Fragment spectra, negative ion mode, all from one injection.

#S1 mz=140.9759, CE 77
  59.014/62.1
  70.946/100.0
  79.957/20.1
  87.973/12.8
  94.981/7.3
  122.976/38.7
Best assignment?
Likely inorganic or metal-containing ion. Estimated probability 0.80. tR 218 s.

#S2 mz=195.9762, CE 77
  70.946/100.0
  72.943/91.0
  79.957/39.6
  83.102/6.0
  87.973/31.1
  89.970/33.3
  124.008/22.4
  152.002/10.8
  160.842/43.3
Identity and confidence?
Likely inorganic or metal-containing ion. Estimated probability 0.80. tR 219 s.

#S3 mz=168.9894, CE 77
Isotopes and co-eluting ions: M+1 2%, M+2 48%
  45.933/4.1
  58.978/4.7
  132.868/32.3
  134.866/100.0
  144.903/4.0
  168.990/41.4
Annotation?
Likely inorganic or metal-containing ion. Estimated probability 0.65. tR 219 s.

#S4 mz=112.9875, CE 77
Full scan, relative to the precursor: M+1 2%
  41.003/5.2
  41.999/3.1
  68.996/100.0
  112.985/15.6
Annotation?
Ion C4HO4-, likely [M-H]- of C4H2O4; structure open. tR 218 s.

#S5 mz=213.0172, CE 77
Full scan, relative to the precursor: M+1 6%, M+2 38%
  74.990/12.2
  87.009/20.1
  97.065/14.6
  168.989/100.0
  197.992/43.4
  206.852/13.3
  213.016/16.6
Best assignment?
Ion formula C6H10ClO6-; adduct and structure open. This scan alone may not settle the call. tR 220 s.

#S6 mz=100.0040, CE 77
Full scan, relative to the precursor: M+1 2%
  41.999/100.0 "CNO-"
  49.982/6.8
  56.014/16.6 "C2H2NO-"
  56.944/7.2
  100.004/99.8 "precursor"
Which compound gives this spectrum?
Ion C3H2NO3-, likely [M-H]- of C3H3NO3; structure open. Estimated probability 0.71. tR 222 s.
Ranked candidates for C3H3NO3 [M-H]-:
- 2-imino-3-oxopropanoic acid, N=C(C=O)C(=O)O, p=0.28
- 3-oxoaziridine-2-carboxylic acid, O=C(O)C1NC1=O, p=0.05
- 3-imino-2-oxopropanoic acid, N=CC(=O)C(=O)O, p=0.04
- something else, p=0.63

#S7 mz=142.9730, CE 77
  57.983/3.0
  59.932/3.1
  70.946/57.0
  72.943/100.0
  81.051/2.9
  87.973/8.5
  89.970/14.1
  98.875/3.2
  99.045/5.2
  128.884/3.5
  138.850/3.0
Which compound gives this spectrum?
Likely inorganic or metal-containing ion. Estimated probability 0.80. tR 218 s.

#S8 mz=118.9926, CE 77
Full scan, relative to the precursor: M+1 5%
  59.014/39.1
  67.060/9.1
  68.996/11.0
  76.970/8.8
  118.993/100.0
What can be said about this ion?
Ion formula probably C2F5-. tR 219 s.

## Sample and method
Sample origin: Mus musculus
Acquired on: Thermo orbitrap exploris 240
Study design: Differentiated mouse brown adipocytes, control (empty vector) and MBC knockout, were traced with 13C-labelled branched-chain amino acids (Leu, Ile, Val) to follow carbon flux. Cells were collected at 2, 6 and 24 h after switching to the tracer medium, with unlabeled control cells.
Treatment: unlabeled BCAA
Genotype: control (empty vector)
Material: differentiated brown adipocytes
Sample: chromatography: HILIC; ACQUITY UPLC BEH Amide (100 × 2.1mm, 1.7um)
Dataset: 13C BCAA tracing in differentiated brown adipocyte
